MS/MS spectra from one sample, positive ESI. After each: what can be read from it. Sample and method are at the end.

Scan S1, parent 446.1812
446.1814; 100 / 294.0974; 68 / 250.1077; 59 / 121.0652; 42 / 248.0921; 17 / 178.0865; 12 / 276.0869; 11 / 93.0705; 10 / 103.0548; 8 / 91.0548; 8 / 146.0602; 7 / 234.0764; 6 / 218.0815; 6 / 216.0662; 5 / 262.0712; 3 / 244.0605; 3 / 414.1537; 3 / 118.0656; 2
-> Candidate ion formulas, none certain: C23H28NO8+ (97% of fragment height). Assuming C23H28NO8+: fragments: 294.0974 C14H16NO6+, 276.0869 C14H14NO5+, 262.0712 C13H12NO5+, 250.1077 C13H16NO4+, 248.0921 C13H14NO4+, 244.0605 C13H10NO4+, 234.0764 C12H12NO4+, 218.0815 C12H12NO3+, 216.0662 C12H10NO3+, 178.0865 C10H12NO2+, 121.0652 C8H9O+, 103.0548 C8H7+, 93.0705 C7H9+, 91.0548 C7H7+. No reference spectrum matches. Collision energy 27.5.

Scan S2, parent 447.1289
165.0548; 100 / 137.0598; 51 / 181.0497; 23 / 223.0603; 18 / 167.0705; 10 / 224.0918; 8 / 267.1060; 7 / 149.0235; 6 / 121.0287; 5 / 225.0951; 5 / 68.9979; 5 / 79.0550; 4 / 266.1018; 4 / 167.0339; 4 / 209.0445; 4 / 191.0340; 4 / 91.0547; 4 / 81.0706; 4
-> Ion C22H23O10+, likely [M+H]+ of C22H22O10; structure open. Estimated probability 0.84. Collision energy 27.5.
Annotated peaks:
- 223.0603: C11H11O5+
- 209.0445: C10H9O5+
- 181.0497: C9H9O4+
- 167.0705: C9H11O3+
- 167.0339: C8H7O4+
- 165.0548: C9H9O3+
- 149.0235: C8H5O3+
- 137.0598: C8H9O2+
- 121.0287: C7H5O2+
- 79.0550: C6H7+
- 68.9979: C3HO2+

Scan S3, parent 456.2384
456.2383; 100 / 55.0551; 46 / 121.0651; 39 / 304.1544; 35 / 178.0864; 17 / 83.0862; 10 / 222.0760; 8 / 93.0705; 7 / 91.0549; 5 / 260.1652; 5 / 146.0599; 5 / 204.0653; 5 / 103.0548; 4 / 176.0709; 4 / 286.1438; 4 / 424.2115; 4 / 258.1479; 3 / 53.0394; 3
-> Tentative composition C26H34NO6+. Estimated probability 0.63. Collision energy 27.5.
Annotated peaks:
- 456.2383: precursor
- 424.2115: C25H30NO5+ (loss of CH4O)
- 304.1544: C17H22NO4+
- 286.1438: C17H20NO3+
- 260.1652: C16H22NO2+
- 222.0760: C11H12NO4+
- 204.0653: C11H10NO3+
- 178.0864: C10H12NO2+
- 176.0709: C10H10NO2+
- 146.0599: C9H8NO+
- 121.0651: C8H9O+
- 103.0548: C8H7+
- 93.0705: C7H9+
- 91.0549: C7H7+
- 83.0862: C6H11+
- 55.0551: C4H7+
- 53.0394: C4H5+

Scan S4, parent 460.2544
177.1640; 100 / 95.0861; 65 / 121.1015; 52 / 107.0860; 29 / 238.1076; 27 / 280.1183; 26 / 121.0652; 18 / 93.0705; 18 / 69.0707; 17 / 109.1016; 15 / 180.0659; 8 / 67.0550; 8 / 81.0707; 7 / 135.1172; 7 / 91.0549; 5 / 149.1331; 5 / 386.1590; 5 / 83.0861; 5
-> Candidate ion formulas, none certain: C22H38NO9+ (82% of fragment height). If right, neutral C22H34O9, [M+NH4]+. Assuming C22H38NO9+: peaks explained: 238.1076 C12H16NO4+, 180.0659 C9H10NO3+, 177.1640 C13H21+, 149.1331 C11H17+, 135.1172 C10H15+, 121.1015 C9H13+, 121.0652 C8H9O+, 109.1016 C8H13+, 107.0860 C8H11+, 95.0861 C7H11+, 93.0705 C7H9+, 91.0549 C7H7+, 83.0861 C6H11+, 81.0707 C6H9+, 69.0707 C5H9+, 67.0550 C5H7+. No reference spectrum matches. Collision energy 27.5.

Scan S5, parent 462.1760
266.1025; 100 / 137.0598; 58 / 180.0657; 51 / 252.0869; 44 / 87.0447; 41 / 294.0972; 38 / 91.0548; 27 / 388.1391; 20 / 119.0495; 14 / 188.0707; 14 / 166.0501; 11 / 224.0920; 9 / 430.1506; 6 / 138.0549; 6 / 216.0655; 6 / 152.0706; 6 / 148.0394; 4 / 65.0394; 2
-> Ion C23H28NO9+, likely [M+H]+ of C23H27NO9; structure open. Estimated probability 0.90. Collision energy 27.5.
Annotated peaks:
- 430.1506: C22H24NO8+ (loss of CH4O)
- 388.1391: C20H22NO7+ (loss of C3H6O2)
- 294.0972: C14H16NO6+
- 266.1025: C13H16NO5+
- 252.0869: C12H14NO5+
- 224.0920: C11H14NO4+
- 216.0655: C12H10NO3+
- 188.0707: C11H10NO2+
- 180.0657: C9H10NO3+
- 166.0501: C8H8NO3+
- 152.0706: C8H10NO2+
- 138.0549: C7H8NO2+
- 137.0598: C8H9O2+
- 119.0495: C8H7O+
- 91.0548: C7H7+
- 87.0447: C4H7O2+

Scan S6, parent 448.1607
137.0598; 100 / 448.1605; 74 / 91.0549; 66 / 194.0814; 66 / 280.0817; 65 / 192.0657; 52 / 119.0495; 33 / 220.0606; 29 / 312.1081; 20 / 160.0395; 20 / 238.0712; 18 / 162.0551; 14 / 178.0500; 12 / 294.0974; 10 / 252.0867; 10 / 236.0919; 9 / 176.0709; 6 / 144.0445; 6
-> Tentative composition C22H26NO9+. Estimated probability 0.87. Collision energy 27.5.
Annotated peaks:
- 448.1605: precursor
- 312.1081: C14H18NO7+
- 294.0974: C14H16NO6+
- 280.0817: C13H14NO6+
- 252.0867: C12H14NO5+
- 238.0712: C11H12NO5+
- 236.0919: C12H14NO4+
- 220.0606: C11H10NO4+
- 194.0814: C10H12NO3+
- 192.0657: C10H10NO3+
- 178.0500: C9H8NO3+
- 176.0709: C10H10NO2+
- 162.0551: C9H8NO2+
- 160.0395: C9H6NO2+
- 144.0445: C9H6NO+
- 137.0598: C8H9O2+
- 119.0495: C8H7O+
- 91.0549: C7H7+

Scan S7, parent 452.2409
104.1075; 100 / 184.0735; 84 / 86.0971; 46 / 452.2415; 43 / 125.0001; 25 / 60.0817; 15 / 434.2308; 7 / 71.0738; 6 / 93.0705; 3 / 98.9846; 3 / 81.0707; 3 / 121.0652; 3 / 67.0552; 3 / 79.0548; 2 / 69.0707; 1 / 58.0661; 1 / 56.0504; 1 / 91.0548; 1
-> Ion C20H39NO8P+, likely [M+H]+ of C20H38NO8P; structure open. Estimated probability 0.85. Collision energy 27.5.
Annotated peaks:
- 452.2415: precursor
- 434.2308: C20H37NO7P+ (loss of H2O)
- 184.0735: C5H15NO4P+
- 125.0001: C2H6O4P+
- 104.1075: C5H14NO+
- 86.0971: C5H12N+
- 60.0817: C3H10N+

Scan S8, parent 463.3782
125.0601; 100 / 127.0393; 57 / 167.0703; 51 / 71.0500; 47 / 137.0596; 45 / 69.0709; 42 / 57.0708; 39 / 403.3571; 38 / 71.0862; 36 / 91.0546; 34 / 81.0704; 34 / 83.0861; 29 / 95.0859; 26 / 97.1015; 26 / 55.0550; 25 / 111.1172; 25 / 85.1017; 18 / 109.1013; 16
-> Ion C29H51O4+, likely [M+H]+ of C29H50O4; structure open. Estimated probability 0.83. Collision energy 27.5.
Candidates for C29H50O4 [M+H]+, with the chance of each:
- Alpha-Tocospiro A, CC(=O)C1(O)C(C)=C(C)C(=O)C12CCC(C)(CCCC(C)CCCC(C)CCCC(C)C)O2, p=0.25
- CC(=O)C12OC(C)(CCCC(C)CCCC(C)CCCC(C)C)CCC1(O)C(=O)C(C)=C2C, p=0.18
- CC1=C(C)C(=O)C2(CCC(C)(O)CCCC(C)CCCC(C)CCCC(C)C)OC2(C)C1=O, p=0.15
- something else, p=0.42
Annotated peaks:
- 403.3571: C27H47O2+ (loss of C2H4O2)
- 167.0703: C9H11O3+
- 137.0596: C8H9O2+
- 127.0393: C6H7O3+
- 125.0601: C7H9O2+
- 111.1172: C8H15+
- 109.1013: C8H13+
- 97.1015: C7H13+
- 95.0859: C7H11+
- 91.0546: C7H7+
- 85.1017: C6H13+
- 83.0861: C6H11+
- 81.0704: C6H9+
- 71.0862: C5H11+
- 71.0500: C4H7O+
- 69.0709: C5H9+
- 57.0708: C4H9+
- 55.0550: C4H7+

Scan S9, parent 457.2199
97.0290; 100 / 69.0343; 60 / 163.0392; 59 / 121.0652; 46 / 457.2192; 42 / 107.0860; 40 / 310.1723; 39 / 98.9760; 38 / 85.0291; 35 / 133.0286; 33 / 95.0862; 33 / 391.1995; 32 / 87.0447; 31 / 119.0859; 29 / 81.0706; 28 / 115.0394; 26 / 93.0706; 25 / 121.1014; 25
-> Small ions: 121.1014 C9H13+, 121.0652 C8H9O+, 119.0859 C9H11+, 115.0394 C5H7O3+, 107.0860 C8H11+, 97.0290 C5H5O2+, 95.0862 C7H11+, 93.0706 C7H9+, 87.0447 C4H7O2+, 85.0291 C4H5O2+, 81.0706 C6H9+. Formula: undetermined. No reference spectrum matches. Collision energy 27.5.

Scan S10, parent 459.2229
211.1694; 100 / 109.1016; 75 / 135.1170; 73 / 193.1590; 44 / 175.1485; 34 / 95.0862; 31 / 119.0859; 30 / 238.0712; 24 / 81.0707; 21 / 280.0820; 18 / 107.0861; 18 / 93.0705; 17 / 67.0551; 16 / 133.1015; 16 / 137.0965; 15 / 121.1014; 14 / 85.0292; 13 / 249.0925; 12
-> Tentatively CC1=CC(=O)CC(C)(C)C1CCC(C)OC1OC(COC(=O)CC(=O)O)C(O)C(O)C1O or a related isomer (C22H34O10, [M+H]+). Class: Fatty Acyls. Estimated probability 0.66. Collision energy 27.5.
Candidates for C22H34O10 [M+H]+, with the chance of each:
- CC1=CC(=O)CC(C)(C)C1CCC(C)OC1OC(COC(=O)CC(=O)O)C(O)C(O)C1O, p=0.66
- something else, p=0.34
Annotated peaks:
- 249.0925: C17H13O2+
- 211.1694: C13H23O2+
- 193.1590: C13H21O+
- 175.1485: C13H19+
- 137.0965: C9H13O+
- 135.1170: C10H15+
- 133.1015: C10H13+
- 121.1014: C9H13+
- 119.0859: C9H11+
- 109.1016: C8H13+
- 107.0861: C8H11+
- 95.0862: C7H11+
- 93.0705: C7H9+
- 85.0292: C4H5O2+
- 81.0707: C6H9+
- 67.0551: C5H7+

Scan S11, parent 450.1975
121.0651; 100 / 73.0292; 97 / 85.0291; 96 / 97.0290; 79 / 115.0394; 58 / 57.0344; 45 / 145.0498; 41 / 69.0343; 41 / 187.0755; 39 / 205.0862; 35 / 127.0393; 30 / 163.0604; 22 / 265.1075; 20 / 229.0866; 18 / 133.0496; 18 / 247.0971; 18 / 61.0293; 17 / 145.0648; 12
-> Tentatively OCC1OC(OCCc2ccc(O)cc2)C(OC2OCC(O)C(O)C2O)C(O)C1O or a related isomer (C19H28O11, [M+NH4]+). Estimated probability 0.52. Collision energy 27.5.
Candidates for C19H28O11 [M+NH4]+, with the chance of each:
- OCC1OC(OCCc2ccc(O)cc2)C(OC2OCC(O)C(O)C2O)C(O)C1O, p=0.29
- OCCc1ccc(OC2OC(COC3OCC(O)C(O)C3O)C(O)C(O)C2O)cc1, p=0.09
- Oc1ccc(CCOC2OC(COC3OCC(O)C(O)C3O)C(O)C(O)C2O)cc1, p=0.08
- Darendoside A, OCC1OC(OCCc2ccc(O)cc2)C(OC2OCC(O)(CO)C2O)C(O)C1O, p=0.03
- something else, p=0.51
Annotated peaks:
- 247.0971: C14H15O4+
- 229.0866: C14H13O3+
- 205.0862: C12H13O3+
- 187.0755: C12H11O2+
- 163.0604: C6H11O5+
- 145.0648: C10H9O+
- 145.0498: C6H9O4+
- 133.0496: C5H9O4+
- 127.0393: C6H7O3+
- 121.0651: C8H9O+
- 115.0394: C5H7O3+
- 97.0290: C5H5O2+
- 85.0291: C4H5O2+
- 73.0292: C3H5O2+
- 69.0343: C4H5O+
- 61.0293: C2H5O2+
- 57.0344: C3H5O+

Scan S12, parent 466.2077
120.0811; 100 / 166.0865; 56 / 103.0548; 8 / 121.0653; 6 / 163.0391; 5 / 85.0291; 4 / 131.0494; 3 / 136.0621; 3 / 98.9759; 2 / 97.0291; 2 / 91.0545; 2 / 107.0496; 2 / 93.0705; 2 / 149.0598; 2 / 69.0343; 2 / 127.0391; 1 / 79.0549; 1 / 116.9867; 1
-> Tentative composition C23H32NO9+. Estimated probability 0.60. Collision energy 27.5.
Annotated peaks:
- 166.0865: C9H12NO2+
- 163.0391: C9H7O3+
- 121.0653: C8H9O+
- 120.0811: C8H10N+
- 103.0548: C8H7+

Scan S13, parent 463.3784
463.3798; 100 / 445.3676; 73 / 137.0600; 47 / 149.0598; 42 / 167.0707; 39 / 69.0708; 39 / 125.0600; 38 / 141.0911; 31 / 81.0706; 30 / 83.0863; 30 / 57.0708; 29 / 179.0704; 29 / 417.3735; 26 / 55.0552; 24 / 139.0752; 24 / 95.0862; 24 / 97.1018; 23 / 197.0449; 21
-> Ion C29H51O4+, likely [M+H]+ of C29H50O4; structure open. Estimated probability 0.84. Collision energy 27.5.
Candidates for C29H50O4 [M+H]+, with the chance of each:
- CC(=O)C12OC(C)(CCCC(C)CCCC(C)CCCC(C)C)CCC1(O)C(=O)C(C)=C2C, p=0.16
- Alpha-Tocospiro A, CC(=O)C1(O)C(C)=C(C)C(=O)C12CCC(C)(CCCC(C)CCCC(C)CCCC(C)C)O2, p=0.14
- CC1=C2CCC(C)(CCCC(C)CCCC(C)CCCC(C)C)OC23OC3(C)C(C)(O)C1=O, p=0.10
- CC1=C(CCC(C)(O)CCCC(C)CCCC(C)CCCC(C)C)C(=O)C2(C)OC2(C)C1=O, p=0.06
- something else, p=0.54
Annotated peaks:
- 463.3798: precursor
- 445.3676: C29H49O3+ (loss of H2O)
- 417.3735: C28H49O2+ (loss of CH2O2)
- 179.0704: C10H11O3+
- 167.0707: C9H11O3+
- 149.0598: C9H9O2+
- 141.0911: C8H13O2+
- 139.0752: C8H11O2+
- 137.0600: C8H9O2+
- 125.0600: C7H9O2+
- 97.1018: C7H13+
- 95.0862: C7H11+
- 83.0863: C6H11+
- 81.0706: C6H9+
- 69.0708: C5H9+
- 57.0708: C4H9+
- 55.0552: C4H7+

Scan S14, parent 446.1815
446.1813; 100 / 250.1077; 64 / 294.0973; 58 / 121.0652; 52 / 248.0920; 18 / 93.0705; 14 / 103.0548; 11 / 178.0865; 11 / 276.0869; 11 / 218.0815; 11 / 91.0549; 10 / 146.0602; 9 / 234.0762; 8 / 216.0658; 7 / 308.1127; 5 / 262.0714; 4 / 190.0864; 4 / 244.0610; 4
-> Candidate ion formulas, none certain: C23H28NO8+ (100% of fragment height). Assuming C23H28NO8+: fragments: 308.1127 C15H18NO6+, 294.0973 C14H16NO6+, 276.0869 C14H14NO5+, 262.0714 C13H12NO5+, 250.1077 C13H16NO4+, 248.0920 C13H14NO4+, 244.0610 C13H10NO4+, 234.0762 C12H12NO4+, 218.0815 C12H12NO3+, 216.0658 C12H10NO3+, 190.0864 C11H12NO2+, 178.0865 C10H12NO2+, 121.0652 C8H9O+, 103.0548 C8H7+, 93.0705 C7H9+, 91.0549 C7H7+. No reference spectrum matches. Collision energy 27.5.

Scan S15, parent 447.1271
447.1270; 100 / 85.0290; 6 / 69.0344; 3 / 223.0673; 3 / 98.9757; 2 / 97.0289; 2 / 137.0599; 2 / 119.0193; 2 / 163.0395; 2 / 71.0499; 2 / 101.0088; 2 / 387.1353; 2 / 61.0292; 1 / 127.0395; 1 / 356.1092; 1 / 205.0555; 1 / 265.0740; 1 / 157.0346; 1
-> Small ions: 127.0395 C6H7O3+, 97.0289 C5H5O2+, 85.0290 C4H5O2+, 71.0499 C4H7O+. Formula: undetermined. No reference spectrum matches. Collision energy 27.5.

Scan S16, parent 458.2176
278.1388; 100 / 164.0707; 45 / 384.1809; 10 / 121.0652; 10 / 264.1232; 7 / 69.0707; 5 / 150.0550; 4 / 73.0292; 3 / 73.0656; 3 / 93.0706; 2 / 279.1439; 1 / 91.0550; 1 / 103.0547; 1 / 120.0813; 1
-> Candidate ion formulas, none certain: C25H32NO7+ (83% of fragment height). Assuming C25H32NO7+: peaks explained: 384.1809 C22H26NO5+, 278.1388 C15H20NO4+, 264.1232 C14H18NO4+, 164.0707 C9H10NO2+, 121.0652 C8H9O+, 69.0707 C5H9+. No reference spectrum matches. Collision energy 27.5.

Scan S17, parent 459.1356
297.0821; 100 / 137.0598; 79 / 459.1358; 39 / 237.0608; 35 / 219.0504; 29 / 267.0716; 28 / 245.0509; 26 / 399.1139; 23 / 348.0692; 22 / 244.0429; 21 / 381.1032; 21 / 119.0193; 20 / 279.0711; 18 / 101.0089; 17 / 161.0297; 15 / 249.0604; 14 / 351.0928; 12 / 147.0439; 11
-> Neutral losses: C6H10O5 to 297.0821. Candidate ion formulas, none certain: C16H27O15+ (87% of fragment height). Assuming C16H27O15+: assigned ions: 399.1139 C14H23O13+, 381.1032 C14H21O12+, 351.0928 C13H19O11+, 297.0821 C10H17O10+, 279.0711 C10H15O9+, 267.0716 C9H15O9+, 249.0604 C9H13O8+, 245.0509 C6H13O10+, 237.0608 C8H13O8+, 219.0504 C8H11O7+, 147.0439 C9H7O2+, 137.0598 C8H9O2+. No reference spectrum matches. Collision energy 27.5.

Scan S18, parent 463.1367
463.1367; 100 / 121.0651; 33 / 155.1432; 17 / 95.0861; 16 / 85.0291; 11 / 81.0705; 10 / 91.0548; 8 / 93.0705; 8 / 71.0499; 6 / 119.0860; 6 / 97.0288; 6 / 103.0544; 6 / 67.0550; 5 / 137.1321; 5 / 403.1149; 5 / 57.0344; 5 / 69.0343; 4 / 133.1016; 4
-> Small ions: 155.1432 C10H19O+, 133.1016 C10H13+, 121.0651 C8H9O+, 119.0860 C9H11+, 103.0544 C8H7+, 97.0288 C5H5O2+, 95.0861 C7H11+, 93.0705 C7H9+, 91.0548 C7H7+, 85.0291 C4H5O2+, 81.0705 C6H9+. Candidate ion formulas, none certain: C19H28O11P+ (76% of fragment height); C24H24NaO8+ (76% of fragment height). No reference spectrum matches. Collision energy 27.5.

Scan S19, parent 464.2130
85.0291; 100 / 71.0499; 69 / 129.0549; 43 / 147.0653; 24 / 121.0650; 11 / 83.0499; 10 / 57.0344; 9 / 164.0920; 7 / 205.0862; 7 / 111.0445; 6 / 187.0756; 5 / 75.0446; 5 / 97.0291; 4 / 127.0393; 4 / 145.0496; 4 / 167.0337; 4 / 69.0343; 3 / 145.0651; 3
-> Tentatively CC1OC(OCC2OC(OCCc3ccc(O)cc3)C(O)C(O)C2O)C(O)C(O)C1O or a related isomer (C20H30O11, [M+NH4]+). Class: Organooxygen compounds. Estimated probability 0.51. Collision energy 27.5.
Candidates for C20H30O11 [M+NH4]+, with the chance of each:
- crosatoside B, CC1OC(OC2C(OCCc3ccc(O)cc3)OC(CO)C(O)C2O)C(O)C(O)C1O, p=0.08
- CC1OC(OCC2OC(Oc3ccc(CCO)cc3)C(O)C(O)C2O)C(O)C(O)C1O, p=0.07
- CC1OC(OCC2OC(OCCc3ccc(O)cc3)C(O)C(O)C2O)C(O)C(O)C1O, p=0.05
- something else, p=0.80
Annotated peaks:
- 205.0862: C12H13O3+
- 187.0756: C12H11O2+
- 164.0920: C6H14NO4+
- 147.0653: C6H11O4+
- 129.0549: C6H9O3+
- 127.0393: C6H7O3+
- 121.0650: C8H9O+
- 111.0445: C6H7O2+
- 97.0291: C5H5O2+
- 85.0291: C4H5O2+
- 83.0499: C5H7O+
- 75.0446: C3H7O2+
- 71.0499: C4H7O+
- 57.0344: C3H5O+

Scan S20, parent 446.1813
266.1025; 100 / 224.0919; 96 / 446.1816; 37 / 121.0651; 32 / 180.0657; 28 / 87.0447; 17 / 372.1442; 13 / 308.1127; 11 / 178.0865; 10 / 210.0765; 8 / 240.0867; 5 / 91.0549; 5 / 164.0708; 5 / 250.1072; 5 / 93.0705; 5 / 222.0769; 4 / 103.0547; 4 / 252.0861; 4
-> Ion C23H28NO8+, likely [M+H]+ of C23H27NO8; structure open. Estimated probability 0.74. Collision energy 27.5.
Annotated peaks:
- 446.1816: precursor
- 372.1442: C20H22NO6+ (loss of C3H6O2)
- 308.1127: C15H18NO6+
- 266.1025: C13H16NO5+
- 250.1072: C13H16NO4+
- 240.0867: C11H14NO5+
- 224.0919: C11H14NO4+
- 222.0769: C11H12NO4+
- 210.0765: C10H12NO4+
- 180.0657: C9H10NO3+
- 178.0865: C10H12NO2+
- 164.0708: C9H10NO2+
- 121.0651: C8H9O+
- 103.0547: C8H7+
- 93.0705: C7H9+
- 91.0549: C7H7+
- 87.0447: C4H7O2+

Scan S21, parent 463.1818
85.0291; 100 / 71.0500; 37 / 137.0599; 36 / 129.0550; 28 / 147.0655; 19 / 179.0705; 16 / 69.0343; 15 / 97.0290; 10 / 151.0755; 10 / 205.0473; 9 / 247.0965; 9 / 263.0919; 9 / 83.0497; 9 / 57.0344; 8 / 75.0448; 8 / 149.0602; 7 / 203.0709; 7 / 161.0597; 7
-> [M+H]+ of C20H30O12; probably Forsythoside E, CC1OC(OCC2OC(OCCc3ccc(O)c(O)c3)C(O)C(O)C2O)C(O)C(O)C1O or a near isomer. Estimated probability 0.84. Collision energy 27.5.
Annotated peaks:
- 247.0965: C14H15O4+
- 203.0709: C12H11O3+
- 179.0705: C10H11O3+
- 161.0597: C10H9O2+
- 151.0755: C9H11O2+
- 149.0602: C9H9O2+
- 147.0655: C6H11O4+
- 137.0599: C8H9O2+
- 129.0550: C6H9O3+
- 97.0290: C5H5O2+
- 85.0291: C4H5O2+
- 83.0497: C5H7O+
- 75.0448: C3H7O2+
- 71.0500: C4H7O+
- 69.0343: C4H5O+
- 57.0344: C3H5O+

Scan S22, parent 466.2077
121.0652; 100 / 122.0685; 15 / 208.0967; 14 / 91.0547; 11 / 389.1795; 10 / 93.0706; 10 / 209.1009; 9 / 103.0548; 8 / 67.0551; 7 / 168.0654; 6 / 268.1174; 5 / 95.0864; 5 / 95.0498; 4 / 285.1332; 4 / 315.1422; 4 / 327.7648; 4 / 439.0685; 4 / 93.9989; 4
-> Tentative composition C23H32NO9+. Estimated probability 0.61. Collision energy 27.5.
Annotated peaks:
- 285.1332: C14H21O6+
- 208.0967: C11H14NO3+
- 168.0654: C8H10NO3+
- 121.0652: C8H9O+
- 103.0548: C8H7+
- 95.0864: C7H11+
- 95.0498: C6H7O+
- 93.0706: C7H9+
- 91.0547: C7H7+
- 67.0551: C5H7+

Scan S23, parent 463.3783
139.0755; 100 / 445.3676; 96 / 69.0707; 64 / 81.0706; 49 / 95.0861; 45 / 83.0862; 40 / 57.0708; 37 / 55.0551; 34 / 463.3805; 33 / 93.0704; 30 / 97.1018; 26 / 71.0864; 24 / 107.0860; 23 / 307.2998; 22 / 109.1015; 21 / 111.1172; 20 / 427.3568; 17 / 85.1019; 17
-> Ion C29H51O4+, likely [M+H]+ of C29H50O4; structure open. Estimated probability 0.79. Collision energy 27.5.
Candidates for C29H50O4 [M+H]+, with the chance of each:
- Alpha-Tocospiro A, CC(=O)C1(O)C(C)=C(C)C(=O)C12CCC(C)(CCCC(C)CCCC(C)CCCC(C)C)O2, p=0.07
- CC1=C(C)C(=O)C(CCC(C)(O)CCCC(C)CCCC(C)CCCC(C)CO)=C(C)C1=O, p=0.06
- something else, p=0.87
Annotated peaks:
- 463.3805: precursor
- 445.3676: C29H49O3+ (loss of H2O)
- 427.3568: C29H47O2+ (loss of 2 H2O)
- 307.2998: C21H39O+
- 139.0755: C8H11O2+
- 111.1172: C8H15+
- 109.1015: C8H13+
- 107.0860: C8H11+
- 97.1018: C7H13+
- 95.0861: C7H11+
- 93.0704: C7H9+
- 85.1019: C6H13+
- 83.0862: C6H11+
- 81.0706: C6H9+
- 71.0864: C5H11+
- 69.0707: C5H9+
- 57.0708: C4H9+
- 55.0551: C4H7+

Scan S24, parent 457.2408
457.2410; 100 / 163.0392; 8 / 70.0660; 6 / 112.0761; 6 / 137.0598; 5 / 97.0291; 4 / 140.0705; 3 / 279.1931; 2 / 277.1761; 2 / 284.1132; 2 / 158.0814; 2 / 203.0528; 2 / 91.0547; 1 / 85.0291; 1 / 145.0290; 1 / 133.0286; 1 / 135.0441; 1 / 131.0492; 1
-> Tentative composition C19H33N6O7+. This spectrum alone may not be enough to confirm it. Estimated probability 0.63. Collision energy 27.5.
Annotated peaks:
- 457.2410: precursor
- 284.1132: C13H18NO6+
- 279.1931: C13H23N6O+
- 277.1761: C12H25N2O5+
- 163.0392: C9H7O3+
- 158.0814: C7H12NO3+
- 145.0290: C9H5O2+
- 140.0705: C7H10NO2+
- 137.0598: C8H9O2+
- 135.0441: C8H7O2+
- 133.0286: C8H5O2+
- 131.0492: C9H7O+
- 112.0761: C6H10NO+
- 97.0291: C5H5O2+
- 91.0547: C7H7+
- 85.0291: C4H5O2+
- 70.0660: C4H8N+

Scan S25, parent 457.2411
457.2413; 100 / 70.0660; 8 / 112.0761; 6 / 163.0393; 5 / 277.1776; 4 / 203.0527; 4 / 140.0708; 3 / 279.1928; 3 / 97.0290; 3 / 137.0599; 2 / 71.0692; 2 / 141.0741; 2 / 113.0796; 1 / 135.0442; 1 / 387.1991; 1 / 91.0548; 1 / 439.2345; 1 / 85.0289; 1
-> Neutral losses: C6H12O6 to 277.1776. Small ions: 140.0708 C7H10NO2+, 112.0761 C6H10NO+, 97.0290 C5H5O2+, 91.0548 C7H7+, 85.0289 C4H5O2+. Formula: undetermined. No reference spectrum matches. Collision energy 27.5.

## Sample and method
Study organism: Osmanthus fragrans
Mass spectrometer: Q Exactive
Data set: Reference metabolome of Osmanthus fragrans, several tissues, redundant spectra removed
